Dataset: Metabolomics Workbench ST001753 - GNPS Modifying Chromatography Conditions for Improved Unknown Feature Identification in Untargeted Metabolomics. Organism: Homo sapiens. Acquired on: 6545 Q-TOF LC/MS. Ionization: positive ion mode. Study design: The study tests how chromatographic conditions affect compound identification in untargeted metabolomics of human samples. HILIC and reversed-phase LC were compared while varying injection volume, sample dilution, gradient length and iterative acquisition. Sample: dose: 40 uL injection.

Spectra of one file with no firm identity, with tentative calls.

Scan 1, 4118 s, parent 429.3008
strong (>30%): 215.1795 [C16H23+] 411.2868 429.2975 [precursor]
medium (5-30%): 81.0698 [C6H9+] 95.0859 [C7H11+] 135.1166 [C10H15+] 147.1164 [C11H15+] 149.1318 [C11H17+] 161.1327 [C12H17+] 175.1476 [C13H19+] 203.1793 [C15H23+] 257.2279 353.2477 [C24H33O2+ (C3H8O2 lost)] 385.3074
Ion formula C27H41O4+; adduct and structure open. Likely class: Steroids and steroid derivatives. Estimated probability 0.98.

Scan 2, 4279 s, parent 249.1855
strong (>30%): 43.0545 [C3H7+] 55.0543 [C4H7+] 69.0693 [C5H9+] 79.0538 [C6H7+] 81.0701 [C6H9+] 91.0538 [C7H7+] 93.0693 [C7H9+] 95.0867 105.0703 [C8H9+] 107.0845 [C8H11+] 109.1007 [C8H13+] 119.0852 [C9H11+] 121.1003 [C9H13+] 135.1169 [C10H15+]
Ion formula C16H25O2+; adduct and structure open. Estimated probability 1.00.

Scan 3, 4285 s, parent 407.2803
strong (>30%): 249.1842 [C16H25O2+] 353.2458
medium (5-30%): 69.0709 83.0857 [C6H11+] 125.0598 [C7H9O2+] 143.0701 [C7H11O3+] 177.1284 213.1632 [C16H21+] 231.1738 [C16H23O+] 247.1687 [C16H23O2+] 335.2360 [C24H31O+ (H8O4 lost)] 389.2697 389.3009 407.2762 [precursor]
C24H39O5+; most likely C24H38O5 as [M+H]+. No structure assigned. Estimated probability 0.82.

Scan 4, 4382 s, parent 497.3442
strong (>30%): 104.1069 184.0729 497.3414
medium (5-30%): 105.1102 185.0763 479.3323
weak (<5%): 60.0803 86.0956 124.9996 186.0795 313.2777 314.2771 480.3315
Ion formula C24H51NO7P+; adduct and structure open. Likely class: Glycerophospholipids. The selected precursor is its M+1 isotope peak. Estimated probability 0.98.

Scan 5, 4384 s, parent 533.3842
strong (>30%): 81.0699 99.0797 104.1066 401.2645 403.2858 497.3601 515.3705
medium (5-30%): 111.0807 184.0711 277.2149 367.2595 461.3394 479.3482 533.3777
Ion formula C32H53O6+; adduct and structure open.

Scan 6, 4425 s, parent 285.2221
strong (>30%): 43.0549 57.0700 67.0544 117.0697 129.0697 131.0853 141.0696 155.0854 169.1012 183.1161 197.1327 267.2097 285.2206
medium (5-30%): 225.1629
Mass differences fit H2O to 267.2097. Fragments with one fitting formula: 169.1012 C13H13+, 155.0854 C12H11+, 141.0696 C11H9+, 131.0853 C10H11+, 129.0697 C10H9+, 117.0697 C9H9+, 67.0544 C5H7+, 57.0700 C4H9+. No confident formula. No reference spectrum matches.

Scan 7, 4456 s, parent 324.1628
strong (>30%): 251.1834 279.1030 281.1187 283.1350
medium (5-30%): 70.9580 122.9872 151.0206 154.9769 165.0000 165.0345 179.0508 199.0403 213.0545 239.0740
Likely iron adduct ion: FeC16H30NO2+. Estimated probability 0.78.

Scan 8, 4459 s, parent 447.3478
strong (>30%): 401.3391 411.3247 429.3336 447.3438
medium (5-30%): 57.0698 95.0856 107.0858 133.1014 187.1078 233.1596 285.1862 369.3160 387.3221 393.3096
Ion formula C28H47O4+; adduct and structure open.

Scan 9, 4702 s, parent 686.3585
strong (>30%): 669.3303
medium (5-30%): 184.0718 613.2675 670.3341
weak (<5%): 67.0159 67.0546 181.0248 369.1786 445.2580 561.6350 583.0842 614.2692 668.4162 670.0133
Mass differences fit NH3 to 669.3303. No confident formula. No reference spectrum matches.

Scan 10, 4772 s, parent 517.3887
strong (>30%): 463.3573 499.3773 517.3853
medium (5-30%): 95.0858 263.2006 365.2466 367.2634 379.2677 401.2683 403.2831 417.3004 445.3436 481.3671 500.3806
Mass differences fit H2O to 499.3773, 2 H2O to 481.3671. Formula candidates: C32H53O5+, score 0.92. Assuming C32H53O5+: assigned ions: 499.3773 C32H51O4+, 481.3671 C32H49O3+, 463.3573 C32H47O2+, 417.3004 C26H41O4+, 403.2831 C25H39O4+, 401.2683 C25H37O4+, 263.2006 C17H27O2+, 95.0858 C7H11+. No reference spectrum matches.

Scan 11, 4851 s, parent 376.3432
strong (>30%): 57.0703 [C4H9+] 71.0860 [C5H11+] 83.0858 [C6H11+] 85.1013 [C6H13+] 95.0856 [C7H11+] 97.1009 [C7H13+] 109.1009 [C8H13+] 341.3044 [C21H41O3+ (H2O + NH3 lost)]
medium (5-30%): 43.0547 [C3H7+] 81.0702 [C6H9+] 111.1166 [C8H15+] 123.1169 [C9H15+] 267.2676 [C18H35O+] 285.2780 [C18H37O2+ (C3H9NO2 lost)]
A weak lead: MG 18:0, C21H42O4, [M+NH4]+. Estimated probability 0.51.

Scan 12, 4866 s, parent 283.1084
strong (>30%): 241.0967 [C14H13N2O2+ (C2H2O lost)]
medium (5-30%): 71.0848 83.0858 198.0862 210.0919 [C14H12NO+ (C2H3NO2 lost)] 212.0997 213.1021 [C13H13N2O+ (C3H2O2 lost)] 226.0733 [C13H10N2O2+•] 227.0810 [C13H11N2O2+ (C3H4O lost)] 227.1169 [C14H15N2O+ (C2O2 lost)] 229.0962 [C13H13N2O2+ (C3H2O lost)] 240.0887 [C14H12N2O2+•] 255.1134 [C15H15N2O2+ (CO lost)] 283.1084 [precursor]
Best ion formula, uncertain: C16H15N2O3+. The call may need more than this one scan. Estimated probability 0.80.

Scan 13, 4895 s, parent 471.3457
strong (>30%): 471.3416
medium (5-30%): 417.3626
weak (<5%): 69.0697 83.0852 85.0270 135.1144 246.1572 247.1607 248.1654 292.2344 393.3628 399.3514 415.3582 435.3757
Ion formula C28H48NaO4+; adduct and structure open. This ion alone may not settle the call.

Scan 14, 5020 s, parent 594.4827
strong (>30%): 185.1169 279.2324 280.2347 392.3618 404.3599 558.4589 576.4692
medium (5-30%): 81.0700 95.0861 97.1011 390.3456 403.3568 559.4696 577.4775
Mass differences fit H2O to 576.4692, 2 H2O to 558.4589. Fragments with one fitting formula: 97.1011 C7H13+, 81.0700 C6H9+. Formula candidates: C32H65N3NaO5+, score 0.08. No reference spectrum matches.

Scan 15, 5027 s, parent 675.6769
strong (>30%): 338.3412 [C22H44NO+]
medium (5-30%): 303.3076 321.3137 339.3435 644.4063
weak (<5%): 55.0558 97.0994 111.1174 135.1164 153.1280 184.0728 226.2188 282.2820 643.3917
A weak lead: FA 22:1 amide, C22H43NO, [2M+H]+. This ion alone may not settle the call. Estimated probability 0.82.

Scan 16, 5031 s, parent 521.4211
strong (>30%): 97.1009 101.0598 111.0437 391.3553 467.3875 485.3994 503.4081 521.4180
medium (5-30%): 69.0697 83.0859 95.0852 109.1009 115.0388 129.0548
Mass differences fit H2O to 503.4081, 2 H2O to 485.3994, 3 H2O to 467.3875. Fragments with one fitting formula: 129.0548 C6H9O3+, 115.0388 C5H7O3+, 111.0437 C6H7O2+, 109.1009 C8H13+, 101.0598 C5H9O2+, 97.1009 C7H13+, 95.0852 C7H11+, 83.0859 C6H11+, 69.0697 C5H9+. No confident formula. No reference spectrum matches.

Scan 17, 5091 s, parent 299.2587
strong (>30%): 55.0545 [C4H7+] 57.0704 [C4H9+] 69.0702 [C5H9+] 71.0861 [C5H11+] 81.0700 [C6H9+] 83.0858 [C6H11+] 95.0857 [C7H11+] 97.1014 [C7H13+] 109.1012 [C8H13+] 123.1165 [C9H15+]
medium (5-30%): 43.0548 [C3H7+] 67.0548 [C5H7+] 85.1017 [C6H13+] 133.1014 [C10H13+]
C18H35O3+; most likely C18H34O3 as [M+H]+. No structure assigned. Estimated probability 0.84.
Candidates for C18H34O3 [M+H]+, with the chance of each: 46% 9-Oxooctadecanoic acid, CCCCCCCCCC(=O)CCCCCCCC(=O)O; 5% 10-Oxooctadecanoic acid, CCCCCCCCC(=O)CCCCCCCCC(=O)O; 4% FA 18:1+1O, CCCCCCCCC1OC1CCCCCCCC(=O)O; 45% none of these

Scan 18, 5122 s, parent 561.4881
strong (>30%): 561.4861 [precursor]
medium (5-30%): 525.4655 [C36H61O2+ (2 H2O lost)] 543.4746
weak (<5%): 67.0541 [C5H7+] 81.0697 [C6H9+] 83.0859 [C6H11+] 95.0861 [C7H11+] 109.1014 [C8H13+] 123.1171 [C9H15+] 279.2328 307.2621 [C20H35O2+] 321.2771 405.3715 [C27H49O2+] 419.3890 [C28H51O2+]
Ion formula C36H65O4+; adduct and structure open. Estimated probability 0.99.

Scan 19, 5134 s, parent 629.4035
strong (>30%): 199.0214 [C6H8NaO6+] 629.4000 [precursor]
medium (5-30%): 453.3709 [C29H50NaO2+] 611.3840
weak (<5%): 118.9935 161.1327 [C12H17+] 179.1421 181.0088 263.2337 281.2445 355.0700 454.3694 457.2747 597.4454
C35H58NaO8+; most likely C35H58O8 as [M+Na]+. No structure assigned. Estimated probability 0.87.
Candidates for C35H58O8 [M+Na]+, with the chance of each: 14% Cc1c(C)c2c(c(C)c1OC1OC(C(=O)O)C(O)C(O)C1O)CCC(C)(CCCC(C)CCCC(C)CCCC(C)C)O2 (in silico); 86% none of these

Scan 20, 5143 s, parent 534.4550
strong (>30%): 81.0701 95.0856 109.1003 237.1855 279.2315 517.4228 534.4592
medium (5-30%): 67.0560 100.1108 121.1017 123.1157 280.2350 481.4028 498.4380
Fragments with one fitting formula: 95.0856 C7H11+, 81.0701 C6H9+. No confident formula. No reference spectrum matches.

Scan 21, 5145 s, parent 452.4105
strong (>30%): 417.3723 [C28H49O2+ (H2O + NH3 lost)]
medium (5-30%): 57.0711 67.0544 [C5H7+] 69.0698 [C5H9+] 71.0859 [C5H11+] 81.0698 [C6H9+] 95.0851 [C7H11+] 139.1112 [C9H15O+] 147.1155 305.2474 319.2621 399.3592 418.3754 435.3813
C28H54NO3+; most likely C28H50O3 as [M+NH4]+. No structure assigned. Estimated probability 0.89.

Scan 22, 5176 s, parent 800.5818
strong (>30%): 184.0735 [C5H15NO4P+] 782.5690 [C44H81NO8P+ (H2O lost)]
medium (5-30%): 783.5712
weak (<5%): 86.0967 185.0760 800.5777 [precursor]
A weak lead: PC 36:3;O, C44H82NO9P, [M+H]+. The call may need more than this one scan. Estimated probability 0.53.

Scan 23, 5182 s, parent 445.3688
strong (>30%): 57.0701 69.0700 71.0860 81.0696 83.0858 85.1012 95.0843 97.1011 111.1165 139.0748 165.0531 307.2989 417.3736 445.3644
Mass differences fit CO to 417.3736. Fragments with one fitting formula: 111.1165 C8H15+, 97.1011 C7H13+, 85.1012 C6H13+, 83.0858 C6H11+, 81.0696 C6H9+, 69.0700 C5H9+, 57.0701 C4H9+. No confident formula. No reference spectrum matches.

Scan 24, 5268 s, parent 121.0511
strong (>30%): 94.0403 [C4H4N3+ (HCN lost)] 121.0508 [precursor]
medium (5-30%): 67.0292 [C3H3N2+ (C2H2N2 lost)]
weak (<5%): 43.0300 45.0452 52.0182 56.9427 65.0399 79.9219
Likely Purine, c1ncc2nc[nH]c2n1 (C5H4N4, [M+H]+). Estimated probability 0.86.
Candidates for C5H4N4 [M+H]+, with the chance of each: 86% Purine, c1ncc2nc[nH]c2n1; 14% none of these

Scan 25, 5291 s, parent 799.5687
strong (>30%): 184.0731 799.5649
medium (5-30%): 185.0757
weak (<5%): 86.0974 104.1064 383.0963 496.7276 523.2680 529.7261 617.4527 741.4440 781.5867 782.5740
Probably PC 36:4;O, C44H80NO9P, as [M+H]+. The selected precursor is its M+1 isotope peak. Estimated probability 0.86.

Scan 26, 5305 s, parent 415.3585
strong (>30%): 151.0756 [C9H11O2+] 177.0909 [C11H13O2+]
medium (5-30%): 57.0701 [C4H9+] 71.0857 [C5H11+] 191.1066 [C12H15O2+] 205.1223 [C13H17O2+]
weak (<5%): 83.0856 85.1012 149.0954 150.0671 152.0810 165.0905 219.1375 415.3564 [precursor]
Best ion formula, uncertain: C28H47O2+. Estimated probability 0.58.
Candidates for C28H46O2 [M+H]+, with the chance of each: 8% dehydro-gamma-tocopherol, Cc1c(O)cc2c(c1C)OC(C)(CCCC(C)CCCC(C)CCCC(C)C)C=C2; 6% CC(=CCCC(C)CCCC1(C)CCc2c(C)c(O)cc(C)c2O1)CCCC(C)C; 86% none of these

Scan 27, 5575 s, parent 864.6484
strong (>30%): 184.0728 [C5H15NO4P+] 864.6447 [precursor]
weak (<5%): 86.0965 104.1081
Probably PC 42:5, C50H90NO8P, as [M+H]+. Estimated probability 0.85.

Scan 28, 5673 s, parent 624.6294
strong (>30%): 606.6166 [C40H80NO2+ (H2O lost)]
medium (5-30%): 256.2635 [C16H34NO+] 266.2841 [C18H36N+] 284.2960 341.3621 588.6086 [C40H78NO+ (2 H2O lost)] 606.5482 607.6201 624.6263 [precursor]
weak (<5%): 83.0858 [C6H11+] 85.1007 95.0856 340.3587 341.3030
Probably Cer 40:0;O2, C40H81NO3, as [M+H]+. Estimated probability 0.71.

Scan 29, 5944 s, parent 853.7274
strong (>30%): 853.7256 [precursor]
medium (5-30%): 575.5014 576.5041 597.4853 [C37H66NaO4+]
weak (<5%): 67.0541 [C5H7+] 71.0857 [C5H11+] 81.0687 259.2031 [C16H28NaO+] 261.2227 311.2567 571.4733 [C37H63O4+] 577.5070 598.4904 599.4997 [C37H68NaO4+]
Best ion formula, uncertain: C53H98NaO6+. Likely class: Glycerolipids. Estimated probability 0.66.
